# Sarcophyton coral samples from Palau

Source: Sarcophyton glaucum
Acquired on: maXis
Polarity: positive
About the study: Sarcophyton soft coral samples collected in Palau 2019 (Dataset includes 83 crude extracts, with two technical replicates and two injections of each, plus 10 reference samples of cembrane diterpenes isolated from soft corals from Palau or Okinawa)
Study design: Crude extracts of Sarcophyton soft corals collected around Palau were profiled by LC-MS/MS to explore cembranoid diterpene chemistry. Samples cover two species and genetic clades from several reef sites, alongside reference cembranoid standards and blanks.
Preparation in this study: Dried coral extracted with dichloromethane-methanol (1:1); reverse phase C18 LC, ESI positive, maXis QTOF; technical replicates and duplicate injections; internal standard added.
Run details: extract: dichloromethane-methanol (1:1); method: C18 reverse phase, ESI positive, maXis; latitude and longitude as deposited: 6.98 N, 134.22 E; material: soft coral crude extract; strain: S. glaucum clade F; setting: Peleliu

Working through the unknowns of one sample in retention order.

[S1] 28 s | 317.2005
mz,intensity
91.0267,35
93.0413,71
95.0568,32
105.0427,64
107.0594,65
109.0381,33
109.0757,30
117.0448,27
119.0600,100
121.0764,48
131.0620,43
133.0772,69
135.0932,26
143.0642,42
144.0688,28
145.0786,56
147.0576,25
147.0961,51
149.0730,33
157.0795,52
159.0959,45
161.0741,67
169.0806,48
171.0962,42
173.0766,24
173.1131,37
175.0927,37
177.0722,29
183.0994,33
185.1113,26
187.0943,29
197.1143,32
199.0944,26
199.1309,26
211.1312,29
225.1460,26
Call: Fragments with one fitting formula: 121.0764 C7H9N2+, 119.0600 C7H7N2+, 117.0448 C7H5N2+, 109.0757 C6H9N2+.

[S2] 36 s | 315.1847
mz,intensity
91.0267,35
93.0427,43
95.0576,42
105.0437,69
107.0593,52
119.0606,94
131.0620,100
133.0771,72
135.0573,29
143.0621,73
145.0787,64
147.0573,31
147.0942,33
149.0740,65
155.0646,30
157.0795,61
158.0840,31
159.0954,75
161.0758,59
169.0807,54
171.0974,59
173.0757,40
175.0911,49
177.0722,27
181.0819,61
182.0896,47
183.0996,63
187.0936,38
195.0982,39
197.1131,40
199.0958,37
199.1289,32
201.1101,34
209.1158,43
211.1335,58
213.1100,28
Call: Fragments with one fitting formula: 119.0606 C7H7N2+.

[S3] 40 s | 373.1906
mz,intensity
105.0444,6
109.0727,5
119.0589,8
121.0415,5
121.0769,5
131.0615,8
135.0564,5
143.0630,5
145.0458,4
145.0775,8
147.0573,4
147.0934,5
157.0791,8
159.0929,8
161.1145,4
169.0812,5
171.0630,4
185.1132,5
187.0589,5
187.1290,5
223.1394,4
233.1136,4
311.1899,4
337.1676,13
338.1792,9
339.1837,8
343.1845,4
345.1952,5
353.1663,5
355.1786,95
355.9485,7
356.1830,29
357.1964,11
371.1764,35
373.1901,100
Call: Neutral losses: H2O to 355.1786, 2 H2O to 337.1676. Fragments with one fitting formula: 105.0444 C6H5N2+.

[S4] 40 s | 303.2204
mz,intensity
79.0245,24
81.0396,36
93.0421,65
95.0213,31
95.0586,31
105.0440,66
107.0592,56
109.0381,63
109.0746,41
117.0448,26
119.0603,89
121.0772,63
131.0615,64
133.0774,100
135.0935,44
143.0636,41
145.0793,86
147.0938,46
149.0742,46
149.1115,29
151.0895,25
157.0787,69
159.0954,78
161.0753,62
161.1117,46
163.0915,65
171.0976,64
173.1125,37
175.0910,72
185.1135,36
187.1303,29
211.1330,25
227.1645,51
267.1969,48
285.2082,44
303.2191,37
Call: Neutral losses: H2O to 285.2082.

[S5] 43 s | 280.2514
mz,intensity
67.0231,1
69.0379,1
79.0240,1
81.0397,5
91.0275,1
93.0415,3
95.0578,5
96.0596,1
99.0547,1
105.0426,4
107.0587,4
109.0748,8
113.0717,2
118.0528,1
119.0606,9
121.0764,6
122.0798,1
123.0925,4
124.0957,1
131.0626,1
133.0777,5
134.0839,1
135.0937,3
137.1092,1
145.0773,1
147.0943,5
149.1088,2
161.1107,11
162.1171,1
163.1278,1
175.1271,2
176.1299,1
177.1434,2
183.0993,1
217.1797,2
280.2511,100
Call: Fragments with one fitting formula: 121.0764 C7H9N2+.

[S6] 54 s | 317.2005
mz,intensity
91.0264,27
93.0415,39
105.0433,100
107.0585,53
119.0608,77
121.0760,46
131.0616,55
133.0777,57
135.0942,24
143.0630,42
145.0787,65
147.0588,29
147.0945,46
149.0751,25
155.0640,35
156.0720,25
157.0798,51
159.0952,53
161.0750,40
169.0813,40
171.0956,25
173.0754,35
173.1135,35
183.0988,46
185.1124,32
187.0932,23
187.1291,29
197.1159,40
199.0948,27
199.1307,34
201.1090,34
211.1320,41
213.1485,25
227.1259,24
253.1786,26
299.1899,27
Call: Neutral losses: H2O to 299.1899. Fragments with one fitting formula: 121.0760 C7H9N2+, 119.0608 C7H7N2+.

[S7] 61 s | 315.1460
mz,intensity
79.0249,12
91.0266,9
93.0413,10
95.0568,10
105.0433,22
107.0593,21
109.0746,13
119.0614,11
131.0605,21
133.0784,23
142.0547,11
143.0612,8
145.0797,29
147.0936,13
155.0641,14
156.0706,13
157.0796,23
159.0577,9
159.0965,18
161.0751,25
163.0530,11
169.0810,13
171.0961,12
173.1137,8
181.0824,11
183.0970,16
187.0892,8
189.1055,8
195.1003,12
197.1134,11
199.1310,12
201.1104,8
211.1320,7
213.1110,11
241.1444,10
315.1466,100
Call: Neutral losses: C2H2O3 to 241.1444. Fragments with one fitting formula: 131.0605 C8H7N2+.

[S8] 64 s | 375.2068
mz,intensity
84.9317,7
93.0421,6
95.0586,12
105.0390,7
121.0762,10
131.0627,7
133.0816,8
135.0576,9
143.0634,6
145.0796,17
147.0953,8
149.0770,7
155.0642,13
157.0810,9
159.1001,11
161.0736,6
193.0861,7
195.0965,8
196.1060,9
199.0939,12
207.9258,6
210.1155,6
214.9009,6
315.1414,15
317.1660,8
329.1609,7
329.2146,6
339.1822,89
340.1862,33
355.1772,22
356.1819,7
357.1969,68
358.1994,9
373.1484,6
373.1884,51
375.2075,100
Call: Best ion formula, uncertain: C24H27N2O2+. A better scan would help confirm this.

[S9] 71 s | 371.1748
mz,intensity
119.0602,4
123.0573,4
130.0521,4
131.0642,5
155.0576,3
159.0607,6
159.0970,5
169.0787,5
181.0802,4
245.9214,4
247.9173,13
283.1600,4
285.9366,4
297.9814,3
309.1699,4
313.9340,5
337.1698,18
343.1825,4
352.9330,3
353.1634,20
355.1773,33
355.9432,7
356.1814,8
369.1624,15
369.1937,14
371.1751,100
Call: Neutral losses: H2O to 353.1634. Fragments with one fitting formula: 119.0602 C7H7N2+.

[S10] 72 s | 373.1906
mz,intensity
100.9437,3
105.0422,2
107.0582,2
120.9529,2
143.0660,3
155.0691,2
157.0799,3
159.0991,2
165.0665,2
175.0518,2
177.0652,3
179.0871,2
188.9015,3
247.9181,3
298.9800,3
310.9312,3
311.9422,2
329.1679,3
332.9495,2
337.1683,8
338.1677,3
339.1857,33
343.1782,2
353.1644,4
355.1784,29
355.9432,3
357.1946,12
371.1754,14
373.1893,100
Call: Neutral losses: H2O to 355.1784, 2 H2O to 337.1683.

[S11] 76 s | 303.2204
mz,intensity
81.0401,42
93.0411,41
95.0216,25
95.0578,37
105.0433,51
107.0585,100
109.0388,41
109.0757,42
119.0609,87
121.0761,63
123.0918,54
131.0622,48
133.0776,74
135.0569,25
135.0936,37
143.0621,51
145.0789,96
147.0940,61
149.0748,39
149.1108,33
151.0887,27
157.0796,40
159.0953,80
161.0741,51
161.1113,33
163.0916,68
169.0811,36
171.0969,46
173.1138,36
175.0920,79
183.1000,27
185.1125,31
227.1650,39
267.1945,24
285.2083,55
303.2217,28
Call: Neutral losses: H2O to 285.2083. Fragments with one fitting formula: 119.0609 C7H7N2+.

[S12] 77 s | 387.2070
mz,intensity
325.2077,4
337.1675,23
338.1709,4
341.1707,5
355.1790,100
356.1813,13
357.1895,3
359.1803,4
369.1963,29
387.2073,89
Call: Formula candidates: C17H31N4O4S+ (score 0.39, explains 39%). Neutral losses: H2O to 369.1963, CH4O to 355.1790.

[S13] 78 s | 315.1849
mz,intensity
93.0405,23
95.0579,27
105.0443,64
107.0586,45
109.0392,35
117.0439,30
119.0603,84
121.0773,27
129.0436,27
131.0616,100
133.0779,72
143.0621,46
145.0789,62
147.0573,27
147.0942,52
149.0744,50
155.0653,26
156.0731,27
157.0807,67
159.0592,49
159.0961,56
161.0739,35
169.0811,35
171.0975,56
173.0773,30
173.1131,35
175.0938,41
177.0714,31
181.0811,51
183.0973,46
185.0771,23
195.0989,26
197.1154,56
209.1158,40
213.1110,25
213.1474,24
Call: Fragments with one fitting formula: 119.0603 C7H7N2+, 109.0392 C5H5N2O+, 105.0443 C6H5N2+.

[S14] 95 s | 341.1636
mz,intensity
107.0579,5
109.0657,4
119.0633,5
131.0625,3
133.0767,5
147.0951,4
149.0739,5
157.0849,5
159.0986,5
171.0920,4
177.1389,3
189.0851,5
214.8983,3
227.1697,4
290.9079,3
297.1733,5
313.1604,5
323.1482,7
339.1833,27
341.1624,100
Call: Neutral losses: CO2 to 297.1733. Fragments with one fitting formula: 171.0920 C11H11N2+.

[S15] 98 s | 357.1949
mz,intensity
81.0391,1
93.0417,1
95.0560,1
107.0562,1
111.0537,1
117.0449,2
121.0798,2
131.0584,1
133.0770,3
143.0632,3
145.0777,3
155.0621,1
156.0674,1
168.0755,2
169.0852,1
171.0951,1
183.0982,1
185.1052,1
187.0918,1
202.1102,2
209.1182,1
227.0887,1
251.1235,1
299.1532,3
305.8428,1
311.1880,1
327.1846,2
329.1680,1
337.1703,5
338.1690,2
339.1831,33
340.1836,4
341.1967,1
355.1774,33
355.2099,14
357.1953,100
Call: Neutral losses: H2O to 339.1831. Fragments with one fitting formula: 117.0449 C7H5N2+.

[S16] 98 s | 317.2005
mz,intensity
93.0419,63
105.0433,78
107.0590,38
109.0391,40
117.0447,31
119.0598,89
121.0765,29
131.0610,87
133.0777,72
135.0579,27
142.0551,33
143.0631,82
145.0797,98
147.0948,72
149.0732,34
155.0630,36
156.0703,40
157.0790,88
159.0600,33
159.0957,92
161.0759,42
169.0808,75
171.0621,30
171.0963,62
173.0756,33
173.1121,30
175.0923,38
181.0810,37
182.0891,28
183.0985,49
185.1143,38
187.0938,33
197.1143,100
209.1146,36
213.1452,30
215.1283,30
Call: Fragments with one fitting formula: 121.0765 C7H9N2+, 119.0598 C7H7N2+, 117.0447 C7H5N2+, 109.0391 C5H5N2O+.
